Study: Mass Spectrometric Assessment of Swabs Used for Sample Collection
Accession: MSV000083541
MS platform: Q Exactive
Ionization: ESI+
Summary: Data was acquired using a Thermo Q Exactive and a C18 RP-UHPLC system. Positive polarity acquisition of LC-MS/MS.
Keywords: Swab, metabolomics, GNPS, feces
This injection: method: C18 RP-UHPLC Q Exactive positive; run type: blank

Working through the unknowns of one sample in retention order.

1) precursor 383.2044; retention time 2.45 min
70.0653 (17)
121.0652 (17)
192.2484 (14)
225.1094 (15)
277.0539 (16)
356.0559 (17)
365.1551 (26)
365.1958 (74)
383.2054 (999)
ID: Low-mass fragments fit 121.0652 C8H9O+, 70.0653 C4H8N+. Formula: undetermined. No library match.

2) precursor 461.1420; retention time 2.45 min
83.0496 (58) (C5H7O+)
86.0966 (55)
87.0446 (37)
108.1103 (39)
137.0598 (44) (C8H9O2+)
161.0601 (48) (C10H9O2+)
203.0317 (59) (C9H8NaO4+)
205.0474 (991) (C9H10NaO4+)
234.0499 (81)
264.0623 (59)
266.0765 (76)
431.1322 (149) (C20H24NaO9+ loss of CH2O)
433.3301 (47)
461.1428 (999) (C21H26NaO10+ precursor)
ID: C21H26NaO10+; most likely C21H26O10 as [M+Na]+. No structure assigned.
Possible structures for C21H26O10 [M+Na]+ (probability): 0.16 COc1cc(C(O)C(CO)Oc2c(OC)cc(C(=O)C(O)CO)cc2OC)ccc1O (in silico); 0.84 something else

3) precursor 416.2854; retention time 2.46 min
87.0443 (35)
89.0598 (999) (C4H9O2+)
90.0630 (19)
107.0705 (11)
131.0703 (20)
133.0861 (751) (C6H13O3+)
134.0891 (22)
167.0709 (11)
177.1123 (251) (C8H17O4+)
221.1389 (36)
239.1493 (12)
283.1757 (37)
327.2014 (32)
371.2281 (282) (C16H35O9+ loss of C2H7N)
372.2311 (34)
416.2856 (38) (C18H42NO9+ precursor)
ID: C18H42NO9+; most likely C18H38O9 as [M+NH4]+. No structure assigned.
Possible structures for C18H38O9 [M+NH4]+ (probability): 0.41 3,6,9,12,15,18,21,24-octaoxahexacosan-1-ol, CCOCCOCCOCCOCCOCCOCCOCCOCCO; 0.59 something else

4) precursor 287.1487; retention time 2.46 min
70.0654 (29)
98.0600 (10)
103.0543 (25)
105.0700 (28)
107.0492 (306) (C7H7O+ loss of C7H16O5)
108.0524 (11)
131.0490 (17)
133.0646 (18)
135.0805 (161) (C9H11O+ loss of C5H12O5)
144.0659 (41)
163.0755 (472)
164.0789 (25)
167.0705 (999) (C9H11O3+ loss of C5H12O3)
168.0733 (51)
172.0606 (187)
173.0644 (18)
180.0787 (21)
181.0863 (11)
193.0861 (46) (C11H13O3+ loss of C3H10O3)
195.1017 (369) (C11H15O3+ loss of C3H8O3)
196.1048 (21)
211.0965 (64) (C11H15O4+ loss of C3H8O2)
213.1123 (234) (C11H17O4+ loss of C3H6O2)
214.1174 (18)
240.1599 (11)
ID: [M+H]+ of C14H22O6; best candidate, uncertain: COc1cc(CCCO)cc(OC)c1OC(CO)CO.
Possible structures for C14H22O6 [M+H]+ (probability): 0.67 COc1cc(CCCO)cc(OC)c1OC(CO)CO; 0.33 something else

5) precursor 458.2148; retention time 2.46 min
60.0814 (26)
86.0965 (200) (C5H12N+)
87.0441 (23)
88.0759 (31)
89.0599 (60) (C4H9O2+)
97.1159 (11)
104.1070 (945) (C5H14NO+)
109.1010 (14)
125.0002 (51) (C2H6O4P+)
133.0853 (20)
182.0507 (23)
184.0735 (999) (C5H15NO4P+)
208.0292 (29)
238.2049 (14)
458.2146 (145) (C18H37NO10P+ precursor)
ID: Tentatively the lipid LPC 10:1;O3 (C18H36NO10P, [M+H]+).

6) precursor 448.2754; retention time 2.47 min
59.0497 (13)
69.0338 (33)
73.0286 (50) (C3H5O2+)
73.0651 (31)
85.0284 (12)
87.0442 (999) (C4H7O2+)
88.0474 (14)
89.0597 (231) (C4H9O2+)
95.0491 (40)
113.0597 (120) (C6H9O2+)
117.0908 (40)
131.0705 (144) (C6H11O3+)
133.0861 (88) (C6H13O3+)
151.0392 (12)
157.0859 (19)
175.0964 (40) (C8H15O4+)
181.0509 (29)
201.1118 (10)
219.1225 (36)
ID: Ion formula probably C18H42NO11+.

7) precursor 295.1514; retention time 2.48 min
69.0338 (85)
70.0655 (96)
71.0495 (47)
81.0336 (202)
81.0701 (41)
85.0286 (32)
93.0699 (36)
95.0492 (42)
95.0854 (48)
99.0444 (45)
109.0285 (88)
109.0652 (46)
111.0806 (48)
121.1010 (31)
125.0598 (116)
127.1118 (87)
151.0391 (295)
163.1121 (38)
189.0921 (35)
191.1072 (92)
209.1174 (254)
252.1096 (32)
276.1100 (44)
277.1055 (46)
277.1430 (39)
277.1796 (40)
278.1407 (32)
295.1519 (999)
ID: Low-mass fragments fit 127.1118 C8H15O+, 125.0598 C7H9O2+, 121.1010 C9H13+, 111.0806 C7H11O+, 109.0652 C7H9O+, 99.0444 C5H7O2+, 95.0854 C7H11+, 95.0492 C6H7O+, 93.0699 C7H9+, 85.0286 C4H5O2+, 81.0701 C6H9+, 81.0336 C5H5O+, 71.0495 C4H7O+, 70.0655 C4H8N+, 69.0338 C4H5O+. Formula: undetermined. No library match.

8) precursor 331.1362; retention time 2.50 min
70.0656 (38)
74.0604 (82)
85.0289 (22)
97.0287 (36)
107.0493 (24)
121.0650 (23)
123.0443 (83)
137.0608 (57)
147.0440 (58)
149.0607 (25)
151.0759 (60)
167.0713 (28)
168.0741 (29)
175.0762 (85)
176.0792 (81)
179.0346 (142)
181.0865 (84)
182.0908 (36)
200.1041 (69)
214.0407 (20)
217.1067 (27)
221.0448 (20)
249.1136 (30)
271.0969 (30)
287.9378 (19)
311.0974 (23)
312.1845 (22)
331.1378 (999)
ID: Low-mass fragments fit 151.0759 C9H11O2+, 123.0443 C7H7O2+, 121.0650 C8H9O+, 107.0493 C7H7O+, 97.0287 C5H5O2+, 85.0289 C4H5O2+, 74.0604 C3H8NO+, 70.0656 C4H8N+. Formula: undetermined. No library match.

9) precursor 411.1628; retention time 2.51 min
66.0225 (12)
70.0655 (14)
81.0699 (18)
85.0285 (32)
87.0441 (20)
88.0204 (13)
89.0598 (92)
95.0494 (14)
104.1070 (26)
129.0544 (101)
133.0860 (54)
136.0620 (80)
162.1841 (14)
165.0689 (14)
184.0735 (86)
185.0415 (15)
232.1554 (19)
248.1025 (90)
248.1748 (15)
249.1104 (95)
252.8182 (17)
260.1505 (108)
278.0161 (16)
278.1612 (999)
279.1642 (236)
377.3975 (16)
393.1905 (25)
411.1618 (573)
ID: C18H28NaO9+; most likely C18H28O9 as [M+Na]+. No structure assigned.

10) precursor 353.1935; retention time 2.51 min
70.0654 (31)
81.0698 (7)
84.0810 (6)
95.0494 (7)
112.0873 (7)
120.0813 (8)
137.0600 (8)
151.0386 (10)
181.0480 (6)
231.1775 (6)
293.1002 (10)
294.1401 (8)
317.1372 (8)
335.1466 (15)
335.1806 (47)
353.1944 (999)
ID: Low-mass fragments fit 137.0600 C8H9O2+, 120.0813 C8H10N+, 112.0873 C5H10N3+, 95.0494 C6H7O+, 84.0810 C5H10N+, 81.0698 C6H9+, 70.0654 C4H8N+. Formula: undetermined. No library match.

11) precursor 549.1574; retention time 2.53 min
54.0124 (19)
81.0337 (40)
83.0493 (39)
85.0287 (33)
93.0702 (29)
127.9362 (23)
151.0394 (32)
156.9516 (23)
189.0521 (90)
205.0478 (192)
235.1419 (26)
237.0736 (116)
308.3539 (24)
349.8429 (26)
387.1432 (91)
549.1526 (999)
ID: Formula candidates: C24H30NaO13+, score 0.78. The first would be C24H30O13 as [M+Na]+. If C24H30NaO13+: fragment formulas: 237.0736 C10H14NaO5+, 205.0478 C9H10NaO4+, 189.0521 C9H10NaO3+, 151.0394 C8H7O3+, 93.0702 C7H9+, 85.0287 C4H5O2+, 83.0493 C5H7O+, 81.0337 C5H5O+. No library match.

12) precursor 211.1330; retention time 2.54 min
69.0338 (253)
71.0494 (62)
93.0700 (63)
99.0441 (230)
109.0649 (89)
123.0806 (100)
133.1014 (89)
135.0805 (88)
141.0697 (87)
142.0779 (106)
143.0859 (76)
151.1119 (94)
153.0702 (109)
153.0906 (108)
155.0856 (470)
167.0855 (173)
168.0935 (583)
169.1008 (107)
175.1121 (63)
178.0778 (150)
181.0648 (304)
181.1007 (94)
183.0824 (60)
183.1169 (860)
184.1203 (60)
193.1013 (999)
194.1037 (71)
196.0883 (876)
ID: C12H19O3+; most likely C12H18O3 as [M+H]+. No structure assigned. Much of the strong signal is not assigned to this ion.

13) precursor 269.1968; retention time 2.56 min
70.0655 (999) (C4H8N+ loss of C9H17N3O2)
71.0688 (17)
112.0870 (675) (C5H10N3+ loss of C8H15NO2)
113.0904 (12)
269.1971 (132) (C13H25N4O2+ precursor)
ID: Ion formula probably C13H25N4O2+.

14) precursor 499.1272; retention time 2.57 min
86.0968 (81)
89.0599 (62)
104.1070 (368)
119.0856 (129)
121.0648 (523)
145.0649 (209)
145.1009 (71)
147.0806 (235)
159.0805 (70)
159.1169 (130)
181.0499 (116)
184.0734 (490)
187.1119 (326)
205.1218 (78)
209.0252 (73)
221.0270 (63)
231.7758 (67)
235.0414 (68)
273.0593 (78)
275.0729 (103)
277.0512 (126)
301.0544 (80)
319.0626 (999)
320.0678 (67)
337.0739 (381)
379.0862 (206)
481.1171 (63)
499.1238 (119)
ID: Neutral losses: C6H10O5 to 337.0739. Low-mass fragments fit 159.1169 C12H15+, 145.1009 C11H13+, 121.0648 C8H9O+, 119.0856 C9H11+, 104.1070 C5H14NO+, 89.0599 C4H9O2+, 86.0968 C5H12N+. Formula candidates: C23H23N4O7S+, score 0.08. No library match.

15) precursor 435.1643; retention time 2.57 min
85.0285 (21)
107.0491 (33)
161.0597 (16)
167.0708 (130) (C9H11O3+)
173.0596 (15)
181.0495 (63) (C9H9O4+)
189.0552 (20)
200.0471 (16)
218.0580 (49)
221.0815 (37)
233.0811 (999) (C13H13O4+)
234.0846 (68)
251.0912 (15)
263.0914 (111) (C14H15O5+ loss of C8H12O4)
417.1525 (39)
ID: [M+H]+ of C22H26O9; best candidate, uncertain: Ciwujiatone, COc1cc(C(=O)C2COC(c3cc(OC)c(O)c(OC)c3)C2CO)cc(OC)c1O. Likely class: Furanoid lignans.
Possible structures for C22H26O9 [M+H]+ (probability): 0.66 Ciwujiatone, COc1cc(C(=O)C2COC(c3cc(OC)c(O)c(OC)c3)C2CO)cc(OC)c1O; 0.34 something else

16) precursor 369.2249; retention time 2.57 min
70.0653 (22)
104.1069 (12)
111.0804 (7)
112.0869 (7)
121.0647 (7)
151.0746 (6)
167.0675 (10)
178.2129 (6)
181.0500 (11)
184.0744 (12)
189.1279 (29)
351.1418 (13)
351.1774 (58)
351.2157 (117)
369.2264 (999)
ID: Neutral losses: H2O to 351.2157. Low-mass fragments fit 121.0647 C8H9O+, 112.0869 C5H10N3+, 111.0804 C7H11O+, 104.1069 C5H14NO+, 70.0653 C4H8N+. Formula: undetermined. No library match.

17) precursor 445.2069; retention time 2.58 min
87.0442 (194) (C4H7O2+)
89.0597 (472) (C4H9O2+)
95.0490 (49) (C6H7O+)
102.0912 (47)
103.0391 (431) (C4H7O3+)
111.0439 (62) (C6H7O2+)
119.0857 (67) (C9H11+)
121.1003 (45) (C9H13+)
123.0441 (64) (C7H7O2+)
131.0701 (42) (C6H11O3+)
133.0859 (259) (C6H13O3+)
137.0602 (52) (C8H9O2+)
147.0654 (80) (C6H11O4+)
147.0803 (42) (C10H11O+)
153.0658 (45)
159.0808 (51) (C11H11O+)
159.1170 (50) (C12H15+)
175.0754 (69) (C11H11O2+)
181.0487 (46) (C9H9O4+)
187.1111 (43) (C13H15O+)
193.0862 (265) (C11H13O3+)
199.1120 (70) (C14H15O+)
229.1229 (47) (C15H17O2+)
247.1334 (193) (C15H19O3+ loss of C6H14O7)
265.1430 (999) (C15H21O4+ loss of C6H12O6)
283.1670 (46)
415.1381 (67)
445.2085 (248) (C21H33O10+ precursor)
ID: [M+H]+ of C21H32O10; a weak lead is dihydrophaseic acid 4-O-glucoside, CC(C=CC1(O)C2(C)COC1(C)CC(OC1OC(CO)C(O)C(O)C1O)C2)=CC(=O)O or something close to it.
Possible structures for C21H32O10 [M+H]+ (probability): 0.27 dihydrophaseic acid 4-O-glucoside, CC(C=CC1(O)C2(C)COC1(C)CC(OC1OC(CO)C(O)C(O)C1O)C2)=CC(=O)O; 0.73 something else

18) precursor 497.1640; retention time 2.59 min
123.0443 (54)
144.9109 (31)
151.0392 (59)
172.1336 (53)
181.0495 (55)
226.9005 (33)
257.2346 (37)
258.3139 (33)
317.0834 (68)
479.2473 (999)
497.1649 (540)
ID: Composition C21H30NaO12+; not identified further. A better scan would help confirm this.

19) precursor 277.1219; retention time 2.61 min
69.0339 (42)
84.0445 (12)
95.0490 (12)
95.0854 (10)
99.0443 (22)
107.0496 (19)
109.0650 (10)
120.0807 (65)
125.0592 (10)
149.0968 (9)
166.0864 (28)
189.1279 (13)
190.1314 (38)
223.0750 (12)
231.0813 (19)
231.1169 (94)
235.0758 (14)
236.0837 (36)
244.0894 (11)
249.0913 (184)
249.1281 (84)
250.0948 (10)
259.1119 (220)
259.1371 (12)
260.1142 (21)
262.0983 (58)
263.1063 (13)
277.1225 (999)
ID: Neutral losses: H2O to 259.1119, CO to 249.1281, C2H4 to 249.0913, CH2O2 to 231.1169. Formula candidates: C19H17O2+, score 0.89; C11H21N2O4S+, score 0.11. If C19H17O2+: fragment formulas: 263.1063 C18H15O2+, 259.1119 C19H15O+, 249.1281 C18H17O+, 249.0913 C17H13O2+, 235.0758 C16H11O2+, 231.1169 C18H15+, 231.0813 C17H11O+, 223.0750 C15H11O2+, 125.0592 C7H9O2+, 109.0650 C7H9O+, 107.0496 C7H7O+, 99.0443 C5H7O2+, 95.0854 C7H11+, 95.0490 C6H7O+, 69.0339 C4H5O+. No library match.
